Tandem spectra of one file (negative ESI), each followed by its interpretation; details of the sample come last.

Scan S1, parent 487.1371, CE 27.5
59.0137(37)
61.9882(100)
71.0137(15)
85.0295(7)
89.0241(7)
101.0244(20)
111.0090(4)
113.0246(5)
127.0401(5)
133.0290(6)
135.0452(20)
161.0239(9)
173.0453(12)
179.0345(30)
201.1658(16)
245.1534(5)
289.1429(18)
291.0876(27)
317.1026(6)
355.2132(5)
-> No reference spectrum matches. No formula scored well. Small ions: 127.0401 C6H7O3-, 101.0244 C4H5O3-, 89.0241 C3H5O3-, 85.0295 C4H5O2-, 71.0137 C3H3O2-, 59.0137 C2H3O2-.

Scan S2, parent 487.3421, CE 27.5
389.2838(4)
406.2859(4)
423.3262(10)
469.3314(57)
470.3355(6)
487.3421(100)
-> Ion formula C30H47O5-; adduct and structure open.

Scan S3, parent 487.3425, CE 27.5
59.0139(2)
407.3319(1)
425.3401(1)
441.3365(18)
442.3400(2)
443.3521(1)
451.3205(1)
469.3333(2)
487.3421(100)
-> Ion formula C30H47O5-; adduct and structure open.

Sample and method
Species named by the depositors: Osmanthus fragrans
Mass spectrometer: Q Exactive
Title: Reference metabolome of Osmanthus fragrans, several tissues, redundant spectra removed
